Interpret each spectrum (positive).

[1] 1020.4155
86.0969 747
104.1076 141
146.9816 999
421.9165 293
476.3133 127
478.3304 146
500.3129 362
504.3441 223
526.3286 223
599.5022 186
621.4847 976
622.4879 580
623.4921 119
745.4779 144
Fragments with one fitting formula: 104.1076 C5H14NO+, 86.0969 C5H12N+. RT = 65.2 min

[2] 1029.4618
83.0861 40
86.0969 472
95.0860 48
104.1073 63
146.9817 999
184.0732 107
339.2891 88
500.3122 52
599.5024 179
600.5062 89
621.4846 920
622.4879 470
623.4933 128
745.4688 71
Fragments with one fitting formula: 104.1073 C5H14NO+, 86.0969 C5H12N+. RT = 65.2 min

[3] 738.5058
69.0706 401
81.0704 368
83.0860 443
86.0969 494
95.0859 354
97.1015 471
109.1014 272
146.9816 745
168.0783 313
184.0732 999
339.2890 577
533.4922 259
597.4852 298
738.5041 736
Fragments with one fitting formula: 109.1014 C8H13+, 97.1015 C7H13+, 95.0859 C7H11+, 86.0969 C5H12N+, 83.0860 C6H11+, 81.0704 C6H9+, 69.0706 C5H9+. RT = 65.3 min

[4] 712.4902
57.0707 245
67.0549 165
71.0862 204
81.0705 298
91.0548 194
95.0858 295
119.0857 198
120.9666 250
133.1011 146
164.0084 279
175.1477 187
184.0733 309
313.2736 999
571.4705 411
Tentative composition C39H71NO8P+. Likely class: Glycerophospholipids. RT = 65.3 min.
Assigned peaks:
- 184.0733 C5H15NO4P+
- 175.1477 C13H19+
- 133.1011 C10H13+
- 119.0857 C9H11+
- 95.0858 C7H11+
- 91.0548 C7H7+
- 81.0705 C6H9+
- 71.0862 C5H11+
- 67.0549 C5H7+
- 57.0707 C4H9+

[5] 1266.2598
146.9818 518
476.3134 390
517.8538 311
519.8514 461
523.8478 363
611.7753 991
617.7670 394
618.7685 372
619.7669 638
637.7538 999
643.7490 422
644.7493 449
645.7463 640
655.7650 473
Not annotated. RT = 65.6 min

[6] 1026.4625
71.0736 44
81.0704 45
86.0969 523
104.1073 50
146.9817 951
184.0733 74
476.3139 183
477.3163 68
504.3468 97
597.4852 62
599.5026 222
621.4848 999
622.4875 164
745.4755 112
Fragments with one fitting formula: 104.1073 C5H14NO+, 86.0969 C5H12N+. RT = 65.7 min

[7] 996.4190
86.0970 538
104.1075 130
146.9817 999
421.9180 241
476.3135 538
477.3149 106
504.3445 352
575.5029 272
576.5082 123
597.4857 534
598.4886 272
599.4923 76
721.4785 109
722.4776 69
Fragments with one fitting formula: 104.1075 C5H14NO+, 86.0970 C5H12N+. RT = 65.8 min

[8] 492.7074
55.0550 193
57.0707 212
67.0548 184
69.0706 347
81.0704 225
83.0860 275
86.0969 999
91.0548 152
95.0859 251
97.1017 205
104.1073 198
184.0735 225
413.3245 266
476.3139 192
Fragments with one fitting formula: 104.1073 C5H14NO+, 97.1017 C7H13+, 95.0859 C7H11+, 91.0548 C7H7+, 86.0969 C5H12N+, 83.0860 C6H11+, 81.0704 C6H9+, 69.0706 C5H9+, 67.0548 C5H7+. Often a marker: 104.1073 (choline), 91.0548 (benzyl or tropylium); isomers are possible. RT = 65.8 min

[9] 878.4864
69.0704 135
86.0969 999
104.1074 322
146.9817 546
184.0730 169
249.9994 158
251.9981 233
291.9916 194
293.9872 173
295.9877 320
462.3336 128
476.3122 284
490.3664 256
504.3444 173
Fragments with one fitting formula: 104.1074 C5H14NO+, 86.0969 C5H12N+, 69.0704 C5H9+. Often a marker: 104.1074 (choline); isomers are possible. RT = 66.0 min

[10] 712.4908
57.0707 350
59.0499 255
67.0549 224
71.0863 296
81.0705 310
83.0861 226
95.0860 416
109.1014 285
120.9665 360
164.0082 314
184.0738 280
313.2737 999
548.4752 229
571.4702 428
Tentative composition C39H71NO8P+. Likely class: Glycerophospholipids. RT = 66.0 min.
Assigned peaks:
- 184.0738 C5H15NO4P+
- 109.1014 C8H13+
- 95.0860 C7H11+
- 83.0861 C6H11+
- 81.0705 C6H9+
- 71.0863 C5H11+
- 67.0549 C5H7+
- 59.0499 C3H7O+
- 57.0707 C4H9+

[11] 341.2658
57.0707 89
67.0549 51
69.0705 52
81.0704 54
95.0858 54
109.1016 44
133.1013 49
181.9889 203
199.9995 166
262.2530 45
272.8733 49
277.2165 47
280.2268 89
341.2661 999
Fragments with one fitting formula: 133.1013 C10H13+, 109.1016 C8H13+, 95.0858 C7H11+, 81.0704 C6H9+, 69.0705 C5H9+, 67.0549 C5H7+. RT = 66.1 min

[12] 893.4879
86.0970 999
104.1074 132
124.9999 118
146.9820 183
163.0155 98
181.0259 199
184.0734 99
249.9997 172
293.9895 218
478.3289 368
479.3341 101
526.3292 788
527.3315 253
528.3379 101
Fragments with one fitting formula: 104.1074 C5H14NO+, 86.0970 C5H12N+. RT = 66.2 min

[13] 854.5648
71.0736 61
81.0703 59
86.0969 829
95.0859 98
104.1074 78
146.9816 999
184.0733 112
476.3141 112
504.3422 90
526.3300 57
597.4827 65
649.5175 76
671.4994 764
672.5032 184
C48H82NNaO8P+; most likely C48H82NO8P as [M+Na]+. No structure assigned. Likely class: Glycerophospholipids. RT = 66.7 min.
Assigned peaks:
- 146.9816 C2H5NaO4P+
- 104.1074 C5H14NO+
- 95.0859 C7H11+
- 86.0969 C5H12N+
- 81.0703 C6H9+

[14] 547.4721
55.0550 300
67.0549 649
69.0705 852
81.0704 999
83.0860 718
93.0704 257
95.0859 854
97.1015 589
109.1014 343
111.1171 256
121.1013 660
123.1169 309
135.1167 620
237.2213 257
Fragments with one fitting formula: 135.1167 C10H15+, 123.1169 C9H15+, 121.1013 C9H13+, 111.1171 C8H15+, 109.1014 C8H13+, 97.1015 C7H13+, 95.0859 C7H11+, 93.0704 C7H9+, 83.0860 C6H11+, 81.0704 C6H9+, 69.0705 C5H9+, 67.0549 C5H7+. RT = 67.0 min

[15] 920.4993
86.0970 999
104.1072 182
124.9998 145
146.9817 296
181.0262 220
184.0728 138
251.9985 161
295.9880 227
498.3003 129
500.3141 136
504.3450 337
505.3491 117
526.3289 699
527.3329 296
Fragments with one fitting formula: 104.1072 C5H14NO+, 86.0970 C5H12N+. Often a marker: 104.1072 (choline); isomers are possible. RT = 67.1 min

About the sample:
Source: Vulcanidas insolatus
Mass spectrometer: Q Exactive
Preparation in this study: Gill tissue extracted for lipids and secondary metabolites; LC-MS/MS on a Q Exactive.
Material: gill tissue
Data set: Bathymodiolus comp
